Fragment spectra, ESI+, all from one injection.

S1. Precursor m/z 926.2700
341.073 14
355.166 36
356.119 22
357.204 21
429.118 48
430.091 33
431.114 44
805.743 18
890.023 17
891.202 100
Likely siloxane background ion. This scan alone may not settle the call. Retention time: 1053 s.

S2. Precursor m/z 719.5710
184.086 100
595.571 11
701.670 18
Probably SM 34:1;O3, C39H79N2O7P, as [M+H]+. This scan alone may not settle the call. Retention time: 1046 s.

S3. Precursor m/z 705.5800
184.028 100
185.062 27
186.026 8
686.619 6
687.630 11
Ion formula probably C40H82O7P+. This scan alone may not settle the call. Retention time: 1106 s.
Peak formulas, by exact mass: 184.028 C8H9O3P+•

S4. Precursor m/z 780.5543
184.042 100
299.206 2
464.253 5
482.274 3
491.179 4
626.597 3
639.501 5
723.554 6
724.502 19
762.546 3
Ion formula probably C44H79NO8P+. This scan alone may not settle the call. Retention time: 979 s.

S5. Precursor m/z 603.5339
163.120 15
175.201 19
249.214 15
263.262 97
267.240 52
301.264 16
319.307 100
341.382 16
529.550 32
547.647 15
Ion formula probably C39H71O4+. Much of the strong signal is not assigned to this ion. Retention time: 1055 s.

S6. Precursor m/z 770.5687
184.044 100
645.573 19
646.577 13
Ion formula probably C43H81NO8P+. Retention time: 1085 s.

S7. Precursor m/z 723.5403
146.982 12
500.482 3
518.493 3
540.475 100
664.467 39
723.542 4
Tentatively the lipid SM 34:2;O2 (C39H77N2O6P, [M+Na]+). Retention time: 984 s.
Peak formulas, by exact mass: 146.982 C2H5NaO4P+; 540.475 C34H63NNaO2+ (loss of C5H14NO4P); 664.467 C36H68NNaO6P+ (loss of C3H9N); 723.542 C39H77N2NaO6P+ (precursor)

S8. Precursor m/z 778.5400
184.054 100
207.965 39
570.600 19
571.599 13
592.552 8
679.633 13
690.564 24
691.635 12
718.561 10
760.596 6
Ion formula probably C44H77NO8P+. This scan alone may not settle the call. Retention time: 968 s.

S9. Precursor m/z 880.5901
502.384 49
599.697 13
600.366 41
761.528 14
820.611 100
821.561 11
Ion formula probably C45H87NO13P+. This scan alone may not settle the call. Retention time: 1051 s.

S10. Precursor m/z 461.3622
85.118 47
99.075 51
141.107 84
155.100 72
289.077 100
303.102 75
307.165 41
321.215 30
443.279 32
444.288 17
Ion formula C29H49O4+; adduct and structure open. This scan alone may not settle the call. Much of the strong signal is not assigned to this ion. Retention time: 995 s.

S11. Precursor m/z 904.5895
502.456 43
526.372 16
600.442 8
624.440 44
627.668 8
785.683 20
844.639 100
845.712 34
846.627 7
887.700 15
Ion formula probably C47H87NO13P+. Much of the strong signal is not assigned to this ion. Retention time: 1043 s.

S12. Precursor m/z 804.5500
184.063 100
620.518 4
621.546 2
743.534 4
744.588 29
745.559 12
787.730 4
Ion formula probably C46H79NO8P+. This scan alone may not settle the call. Much of the strong signal is not assigned to this ion. Retention time: 998 s.

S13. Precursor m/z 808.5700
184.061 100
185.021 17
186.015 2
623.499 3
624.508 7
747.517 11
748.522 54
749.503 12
Tentatively CCCCCCCCCCCCCCCC(=O)OCC(COP(=O)([O-])OCC[N+](C)(C)C)OC(=O)CCCCCCCC1OOC(CCCCCCCC)O1 or a related isomer (C42H82NO11P, [M+H]+). This scan alone may not settle the call. Retention time: 1058 s.
Possible structures (probability): 0.52 CCCCCCCCCCCCCCCC(=O)OCC(COP(=O)([O-])OCC[N+](C)(C)C)OC(=O)CCCCCCCC1OOC(CCCCCCCC)O1 as [M+H]+; 0.03 CCCCCCCCCCCCCCCC(=O)OCC(COP(=O)(O)OCC[N+](C)(C)C)OC(=O)CCCCCCCC1OOOC1CCCCCCCC as [M]+; 0.45 other
Peak formulas, by exact mass: 184.061 C8H10NO4+; 185.021 C4H10O6P+; 747.517 C40H76O10P+ (loss of C2H7NO)

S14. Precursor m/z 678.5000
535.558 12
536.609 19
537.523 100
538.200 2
Ion formula probably C44H69ClNO2+. This scan alone may not settle the call. Retention time: 1083 s.

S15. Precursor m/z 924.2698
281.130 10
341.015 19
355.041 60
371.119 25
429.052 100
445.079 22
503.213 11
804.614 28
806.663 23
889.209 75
Likely siloxane background ion. This scan alone may not settle the call. Retention time: 1053 s.

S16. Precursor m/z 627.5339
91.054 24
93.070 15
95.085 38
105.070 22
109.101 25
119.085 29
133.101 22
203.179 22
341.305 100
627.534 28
Ion formula probably C41H71O4+. Retention time: 1038 s.
Peak formulas, by exact mass: 91.054 C7H7+; 93.070 C7H9+; 95.085 C7H11+; 105.070 C8H9+; 109.101 C8H13+; 119.085 C9H11+; 133.101 C10H13+; 203.179 C15H23+; 341.305 C21H41O3+; 627.534 C41H71O4+ (precursor)

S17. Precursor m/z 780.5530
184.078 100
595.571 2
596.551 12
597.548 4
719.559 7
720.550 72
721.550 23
Ion formula probably C44H79NO8P+. This scan alone may not settle the call. Retention time: 1027 s.

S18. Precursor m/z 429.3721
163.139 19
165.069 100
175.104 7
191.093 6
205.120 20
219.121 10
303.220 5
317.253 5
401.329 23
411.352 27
Ion formula C29H49O2+; adduct and structure open. This scan alone may not settle the call. Retention time: 956 s.

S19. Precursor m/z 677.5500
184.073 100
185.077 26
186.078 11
Likely inorganic or metal-containing ion. This scan alone may not settle the call. Retention time: 953 s.

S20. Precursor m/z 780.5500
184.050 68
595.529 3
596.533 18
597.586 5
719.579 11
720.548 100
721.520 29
Probably PC 36:5, C44H78NO8P, as [M+H]+. This scan alone may not settle the call. Retention time: 1058 s.
Peak formulas, by exact mass: 720.548 C43H77O6P+•

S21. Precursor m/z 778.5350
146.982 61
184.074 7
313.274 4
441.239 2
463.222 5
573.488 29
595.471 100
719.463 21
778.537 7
Ion formula probably C42H78NNaO8P+. Likely class: Glycerophospholipids. Retention time: 1072 s.
Peak formulas, by exact mass: 146.982 C2H5NaO4P+; 463.222 C23H37NaO6P+; 573.488 C37H65O4+; 719.463 C39H69NaO8P+ (loss of C3H9N); 778.537 C42H78NNaO8P+ (precursor)

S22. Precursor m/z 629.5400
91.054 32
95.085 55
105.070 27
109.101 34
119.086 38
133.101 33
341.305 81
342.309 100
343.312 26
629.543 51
Ion formula probably C41H71O4+. The selected precursor is its M+2 isotope peak. Retention time: 1035 s.

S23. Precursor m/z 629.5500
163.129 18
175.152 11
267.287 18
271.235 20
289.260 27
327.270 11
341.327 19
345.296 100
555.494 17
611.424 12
Ion formula probably C41H73O4+. Much of the strong signal is not assigned to this ion. Retention time: 1081 s.

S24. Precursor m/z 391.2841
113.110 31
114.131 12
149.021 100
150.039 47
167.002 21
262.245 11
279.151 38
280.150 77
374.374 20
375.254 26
Ion formula probably C24H39O4+. Much of the strong signal is not assigned to this ion. Retention time: 960 s.

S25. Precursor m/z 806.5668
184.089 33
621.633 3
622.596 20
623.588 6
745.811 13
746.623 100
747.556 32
Ion formula probably C46H81NO8P+. Much of the strong signal is not assigned to this ion. Retention time: 1057 s.

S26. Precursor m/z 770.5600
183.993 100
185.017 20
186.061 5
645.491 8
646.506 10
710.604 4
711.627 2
Ion formula probably C43H79NO8P+. The selected precursor is its M+2 isotope peak. Retention time: 1061 s.

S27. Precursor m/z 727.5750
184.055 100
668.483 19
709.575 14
Ion formula probably C41H80N2O6P+. This scan alone may not settle the call. Much of the strong signal is not assigned to this ion. Retention time: 1022 s.

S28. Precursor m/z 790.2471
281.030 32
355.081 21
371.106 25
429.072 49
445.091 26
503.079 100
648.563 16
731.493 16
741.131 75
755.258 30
Likely siloxane background ion. This scan alone may not settle the call. Retention time: 1031 s.

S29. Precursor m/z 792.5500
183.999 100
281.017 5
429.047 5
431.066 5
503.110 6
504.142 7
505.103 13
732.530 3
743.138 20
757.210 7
Ion formula probably C45H79NO8P+. This scan alone may not settle the call. Retention time: 1030 s.

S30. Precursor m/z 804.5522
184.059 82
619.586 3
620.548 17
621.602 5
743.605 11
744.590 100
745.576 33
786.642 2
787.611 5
Ion formula probably C44H80NNaO8P+. This scan alone may not settle the call. Retention time: 1026 s.

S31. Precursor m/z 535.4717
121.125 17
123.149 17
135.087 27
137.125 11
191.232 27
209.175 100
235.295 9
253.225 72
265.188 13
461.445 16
Ion formula probably C34H63O4+. This scan alone may not settle the call. Much of the strong signal is not assigned to this ion. Retention time: 1080 s.

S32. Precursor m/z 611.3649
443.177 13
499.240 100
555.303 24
Ion formula probably C40H52O3P+. Retention time: 986 s.
Possible structures for C40H51O3P [M+H]+ (probability): 0.10 CC(C)(C)c1ccc(OP(Oc2ccc(-c3ccccc3)cc2)Oc2ccc(C(C)(C)C)cc2C(C)(C)C)c(C(C)(C)C)c1 (in silico); 0.90 other
Peak formulas, by exact mass: 443.177 C28H28O3P+ (loss of C12H24); 499.240 C32H36O3P+ (loss of C8H16); 555.303 C36H44O3P+ (loss of C4H8)

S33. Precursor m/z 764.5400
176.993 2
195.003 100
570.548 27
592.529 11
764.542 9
Ion formula probably C40H79NO10P+. This scan alone may not settle the call. Much of the strong signal is not assigned to this ion. Retention time: 970 s.

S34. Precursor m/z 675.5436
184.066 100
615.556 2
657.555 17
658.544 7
Ion formula probably C37H76N2O6P+. This scan alone may not settle the call. Retention time: 973 s.

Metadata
Acquired on: LTQ Velos ETD
Run type: pooled QC
Method: LC-MS/MS lipidomics, positive mode
Title: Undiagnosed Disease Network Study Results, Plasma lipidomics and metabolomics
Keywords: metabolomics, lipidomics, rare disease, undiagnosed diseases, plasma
